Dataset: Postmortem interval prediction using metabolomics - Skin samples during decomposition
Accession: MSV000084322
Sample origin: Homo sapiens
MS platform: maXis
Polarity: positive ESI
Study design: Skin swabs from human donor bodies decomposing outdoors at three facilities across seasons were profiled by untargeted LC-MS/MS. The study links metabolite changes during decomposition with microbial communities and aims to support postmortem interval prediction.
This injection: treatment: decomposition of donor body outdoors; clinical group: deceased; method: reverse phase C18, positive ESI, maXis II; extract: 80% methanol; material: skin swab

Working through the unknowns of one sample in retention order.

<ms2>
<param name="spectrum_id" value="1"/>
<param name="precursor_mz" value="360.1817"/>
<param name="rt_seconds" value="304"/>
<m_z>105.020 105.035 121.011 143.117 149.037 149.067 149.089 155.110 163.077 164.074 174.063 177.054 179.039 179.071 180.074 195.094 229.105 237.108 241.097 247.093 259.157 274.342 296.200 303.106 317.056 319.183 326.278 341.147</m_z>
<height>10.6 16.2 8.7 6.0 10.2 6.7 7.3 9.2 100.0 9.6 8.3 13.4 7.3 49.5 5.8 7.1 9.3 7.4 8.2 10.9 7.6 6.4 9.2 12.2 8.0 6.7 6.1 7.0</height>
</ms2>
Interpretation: Ion formula probably C20H26NO5+. A better scan would help confirm this. Some main peaks are unassigned, so the spectrum may be mixed.

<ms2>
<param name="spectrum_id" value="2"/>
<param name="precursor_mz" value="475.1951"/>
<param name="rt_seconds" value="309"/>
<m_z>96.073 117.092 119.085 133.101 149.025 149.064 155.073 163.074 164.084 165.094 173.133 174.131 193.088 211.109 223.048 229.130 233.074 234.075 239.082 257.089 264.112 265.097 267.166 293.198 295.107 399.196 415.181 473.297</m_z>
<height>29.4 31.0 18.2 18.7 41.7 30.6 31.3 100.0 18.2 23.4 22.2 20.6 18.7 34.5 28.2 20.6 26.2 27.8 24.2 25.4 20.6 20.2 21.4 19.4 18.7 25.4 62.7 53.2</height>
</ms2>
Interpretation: Ion formula probably C25H31O9+. This ion alone may not settle the call. Some main peaks are unassigned, so the spectrum may be mixed.

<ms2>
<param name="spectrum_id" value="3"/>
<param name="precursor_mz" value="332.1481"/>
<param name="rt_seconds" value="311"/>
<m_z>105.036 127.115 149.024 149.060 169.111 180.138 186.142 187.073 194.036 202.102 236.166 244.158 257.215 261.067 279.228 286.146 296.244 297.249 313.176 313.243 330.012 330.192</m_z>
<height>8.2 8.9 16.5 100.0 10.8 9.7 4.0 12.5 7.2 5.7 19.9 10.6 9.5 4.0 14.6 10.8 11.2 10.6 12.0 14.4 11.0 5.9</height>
<assignment>"" "" "C8H5O3+" "C9H9O2+" "" "C11H18NO+" "" "" "" "" "" "" "" "" "" "C17H20NO3+ (CH2O2 lost)" "" "" "" "" "" ""</assignment>
</ms2>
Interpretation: Ion formula probably C18H22NO5+.
Candidates for C18H18O5 [M+NH4]+, with the chance of each: Diethylene glycol dibenzoate, O=C(OCCOCCOC(=O)c1ccccc1)c1ccccc1 (0.14); none of these (0.86)

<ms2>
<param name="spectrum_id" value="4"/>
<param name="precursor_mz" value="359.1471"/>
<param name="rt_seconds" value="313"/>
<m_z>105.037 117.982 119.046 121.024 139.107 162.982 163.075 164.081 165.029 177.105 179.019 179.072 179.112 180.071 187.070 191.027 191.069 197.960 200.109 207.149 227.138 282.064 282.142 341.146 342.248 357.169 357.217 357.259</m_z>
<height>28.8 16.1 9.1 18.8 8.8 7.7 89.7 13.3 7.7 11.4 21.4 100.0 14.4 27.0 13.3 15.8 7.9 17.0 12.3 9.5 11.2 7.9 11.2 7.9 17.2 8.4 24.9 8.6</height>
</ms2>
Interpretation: Composition C20H23O6+; not identified further. A better scan would help confirm this. Some main peaks are unassigned, so the spectrum may be mixed.

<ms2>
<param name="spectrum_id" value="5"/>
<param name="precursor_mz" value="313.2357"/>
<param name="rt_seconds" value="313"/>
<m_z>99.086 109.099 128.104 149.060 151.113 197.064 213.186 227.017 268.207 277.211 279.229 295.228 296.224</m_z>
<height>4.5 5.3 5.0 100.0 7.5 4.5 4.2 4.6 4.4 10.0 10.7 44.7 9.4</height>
<assignment>"" "" "" "C9H9O2+" "C10H15O+" "" "C13H25O2+" "" "" "" "" "C18H31O3+ (H2O lost)" ""</assignment>
</ms2>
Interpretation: Ion formula probably C18H33O4+.

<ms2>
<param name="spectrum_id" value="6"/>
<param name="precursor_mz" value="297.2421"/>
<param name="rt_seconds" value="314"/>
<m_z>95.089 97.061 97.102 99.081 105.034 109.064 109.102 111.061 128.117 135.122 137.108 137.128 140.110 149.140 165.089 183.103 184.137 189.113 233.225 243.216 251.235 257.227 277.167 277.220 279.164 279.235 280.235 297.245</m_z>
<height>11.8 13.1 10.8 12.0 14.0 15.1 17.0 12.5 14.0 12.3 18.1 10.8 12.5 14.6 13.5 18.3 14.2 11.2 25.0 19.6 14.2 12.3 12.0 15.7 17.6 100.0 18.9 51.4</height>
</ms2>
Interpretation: Ion formula probably C18H33O3+. Some main peaks are unassigned, so the spectrum may be mixed.

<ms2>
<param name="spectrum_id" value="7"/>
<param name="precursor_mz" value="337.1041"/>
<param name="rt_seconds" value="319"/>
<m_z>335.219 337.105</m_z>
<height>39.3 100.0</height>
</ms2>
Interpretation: Ion formula probably C18H18NaO5+. This ion alone may not settle the call.

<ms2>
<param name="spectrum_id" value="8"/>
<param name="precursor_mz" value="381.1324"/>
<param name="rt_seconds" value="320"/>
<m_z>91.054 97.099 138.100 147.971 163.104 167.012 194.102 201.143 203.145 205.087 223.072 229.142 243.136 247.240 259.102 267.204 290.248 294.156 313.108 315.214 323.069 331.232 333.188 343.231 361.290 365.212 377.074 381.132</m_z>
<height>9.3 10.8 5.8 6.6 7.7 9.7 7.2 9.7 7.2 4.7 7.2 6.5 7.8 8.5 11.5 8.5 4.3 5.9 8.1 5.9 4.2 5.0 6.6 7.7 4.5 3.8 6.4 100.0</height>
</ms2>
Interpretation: Ion formula probably C20H22NaO6+. This ion alone may not settle the call.

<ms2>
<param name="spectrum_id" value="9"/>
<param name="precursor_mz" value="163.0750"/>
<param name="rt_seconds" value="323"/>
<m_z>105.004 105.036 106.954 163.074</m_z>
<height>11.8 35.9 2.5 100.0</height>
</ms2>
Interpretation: Composition C10H11O2+; not identified further. A better scan would help confirm this.

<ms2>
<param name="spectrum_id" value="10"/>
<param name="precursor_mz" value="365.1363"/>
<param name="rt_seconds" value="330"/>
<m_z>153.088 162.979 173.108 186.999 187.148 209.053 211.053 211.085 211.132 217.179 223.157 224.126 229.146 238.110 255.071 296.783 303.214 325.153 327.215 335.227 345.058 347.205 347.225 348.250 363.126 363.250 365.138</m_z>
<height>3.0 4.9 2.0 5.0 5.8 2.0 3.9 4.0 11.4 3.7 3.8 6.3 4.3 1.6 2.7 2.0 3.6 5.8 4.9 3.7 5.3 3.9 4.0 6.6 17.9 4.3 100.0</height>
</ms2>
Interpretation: Composition C20H22NaO5+; not identified further. This ion alone may not settle the call.

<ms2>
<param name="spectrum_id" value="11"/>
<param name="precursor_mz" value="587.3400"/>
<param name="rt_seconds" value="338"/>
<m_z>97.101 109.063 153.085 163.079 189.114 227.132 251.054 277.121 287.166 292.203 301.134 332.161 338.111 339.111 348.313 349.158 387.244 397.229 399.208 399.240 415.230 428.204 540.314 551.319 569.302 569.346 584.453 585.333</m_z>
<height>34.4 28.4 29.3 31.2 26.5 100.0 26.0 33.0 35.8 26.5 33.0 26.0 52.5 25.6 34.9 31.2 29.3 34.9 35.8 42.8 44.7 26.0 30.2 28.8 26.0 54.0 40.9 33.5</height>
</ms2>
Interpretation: Precursor loses 2 H2O to 551.319. Low-mass fragments fit 97.101 C7H13+.

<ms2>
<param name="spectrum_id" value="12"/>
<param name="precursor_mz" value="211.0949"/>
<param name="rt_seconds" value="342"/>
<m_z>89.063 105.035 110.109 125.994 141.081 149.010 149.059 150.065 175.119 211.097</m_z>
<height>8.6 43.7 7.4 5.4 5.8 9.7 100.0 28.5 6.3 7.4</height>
<assignment>"" "C7H5O+ benzoyl" "" "" "" "" "C9H9O2+ (piece *CCOC(=O)c1ccccc1)" "" "" "C11H15O4+ precursor"</assignment>
</ms2>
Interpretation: Likely 2-(2-Hydroxyethoxy)ethyl benzoate, O=C(OCCOCCO)c1ccccc1 (C11H14O4, [M+H]+). Likely class: Benzene and substituted derivatives.
Candidates for C11H14O4 [M+H]+, with the chance of each: 2-(2-Hydroxyethoxy)ethyl benzoate, O=C(OCCOCCO)c1ccccc1 (0.73); none of these (0.27)

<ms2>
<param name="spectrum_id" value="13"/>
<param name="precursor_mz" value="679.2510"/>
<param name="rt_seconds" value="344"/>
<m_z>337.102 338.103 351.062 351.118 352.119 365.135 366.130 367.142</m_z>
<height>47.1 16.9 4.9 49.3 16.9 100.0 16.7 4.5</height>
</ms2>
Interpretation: Likely formula C19H20O5 ([2M+Na]+, ion C38H40NaO10+). This ion alone may not settle the call.

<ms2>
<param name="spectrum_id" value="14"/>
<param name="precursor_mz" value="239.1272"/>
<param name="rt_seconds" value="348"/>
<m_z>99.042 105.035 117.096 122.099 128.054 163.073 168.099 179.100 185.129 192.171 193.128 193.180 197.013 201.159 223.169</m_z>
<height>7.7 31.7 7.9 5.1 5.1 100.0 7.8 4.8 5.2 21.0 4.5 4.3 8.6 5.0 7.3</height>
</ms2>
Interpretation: Composition C13H19O4+; not identified further. A better scan would help confirm this.

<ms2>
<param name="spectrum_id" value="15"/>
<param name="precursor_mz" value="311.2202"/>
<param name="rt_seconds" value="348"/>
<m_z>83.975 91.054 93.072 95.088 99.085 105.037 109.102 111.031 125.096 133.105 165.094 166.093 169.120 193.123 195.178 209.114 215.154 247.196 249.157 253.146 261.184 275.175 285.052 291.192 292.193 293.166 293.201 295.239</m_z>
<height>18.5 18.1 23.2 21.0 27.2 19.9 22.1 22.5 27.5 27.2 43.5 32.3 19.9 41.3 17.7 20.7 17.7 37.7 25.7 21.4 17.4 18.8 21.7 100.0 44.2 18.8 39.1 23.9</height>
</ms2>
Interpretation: Composition C18H31O4+; not identified further. A better scan would help confirm this. Some main peaks are unassigned, so the spectrum may be mixed.

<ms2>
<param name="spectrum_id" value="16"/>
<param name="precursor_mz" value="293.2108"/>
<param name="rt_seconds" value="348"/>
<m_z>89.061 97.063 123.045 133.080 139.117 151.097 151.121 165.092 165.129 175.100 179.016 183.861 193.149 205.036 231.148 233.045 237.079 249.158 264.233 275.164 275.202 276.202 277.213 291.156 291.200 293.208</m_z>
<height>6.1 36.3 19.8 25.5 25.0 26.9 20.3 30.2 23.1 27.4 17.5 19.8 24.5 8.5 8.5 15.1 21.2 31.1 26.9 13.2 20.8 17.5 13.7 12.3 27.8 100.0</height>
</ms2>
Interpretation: Ion formula probably C18H29O3+. A better scan would help confirm this. Some main peaks are unassigned, so the spectrum may be mixed.

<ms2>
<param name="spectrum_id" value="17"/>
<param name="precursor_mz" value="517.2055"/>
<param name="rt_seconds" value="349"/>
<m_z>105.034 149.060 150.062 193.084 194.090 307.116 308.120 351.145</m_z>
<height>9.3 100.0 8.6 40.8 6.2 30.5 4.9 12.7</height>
<assignment>"C7H5O+" "C9H9O2+" "" "C11H13O3+" "" "C16H19O6+" "" "C18H23O7+"</assignment>
</ms2>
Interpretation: Ion formula probably C27H33O10+. Likely class: Benzene and substituted derivatives. A better scan would help confirm this.
Candidates for C27H32O10 [M+H]+, with the chance of each: O=C(CCCC(=O)OCCOCCOC(=O)c1ccccc1)OCCOCCOC(=O)c1ccccc1 (in silico) (0.12); CC(C)(C(=O)OCCOCCOC(=O)c1ccccc1)C(=O)OCCOCCOC(=O)c1ccccc1 (in silico) (0.03); none of these (0.85)

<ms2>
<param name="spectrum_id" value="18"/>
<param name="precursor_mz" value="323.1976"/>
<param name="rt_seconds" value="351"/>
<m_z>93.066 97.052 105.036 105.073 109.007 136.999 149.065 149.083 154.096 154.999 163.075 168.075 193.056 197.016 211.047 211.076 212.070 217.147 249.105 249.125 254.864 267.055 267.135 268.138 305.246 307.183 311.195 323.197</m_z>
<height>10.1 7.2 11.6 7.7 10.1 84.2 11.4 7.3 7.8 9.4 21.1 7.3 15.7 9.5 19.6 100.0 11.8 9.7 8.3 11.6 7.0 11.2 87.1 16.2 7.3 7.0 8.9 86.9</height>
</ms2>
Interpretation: Ion formula probably C15H32O5P+. A better scan would help confirm this.

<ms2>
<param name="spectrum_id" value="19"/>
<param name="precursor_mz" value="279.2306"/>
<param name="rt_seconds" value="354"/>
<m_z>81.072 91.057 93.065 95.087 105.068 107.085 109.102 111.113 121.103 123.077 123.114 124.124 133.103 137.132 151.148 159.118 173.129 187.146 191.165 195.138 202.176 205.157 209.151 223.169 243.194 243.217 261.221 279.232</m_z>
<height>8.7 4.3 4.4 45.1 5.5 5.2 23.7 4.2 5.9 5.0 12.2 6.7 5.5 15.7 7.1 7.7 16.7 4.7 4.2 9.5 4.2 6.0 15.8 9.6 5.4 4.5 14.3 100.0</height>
<assignment>"" "" "" "C7H11+" "C8H9+" "C8H11+" "C8H13+" "" "C9H13+" "" "" "" "C10H13+" "C10H17+" "C11H19+" "" "" "" "" "C12H19O2+ (C6H12 lost)" "" "C14H21O+ (C4H10O lost)" "" "C14H23O2+ (C4H8 lost)" "" "" "C18H29O+ (H2O lost)" "C18H31O2+ precursor"</assignment>
</ms2>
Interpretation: Composition C18H31O2+; not identified further. Likely class: Fatty Acyls.
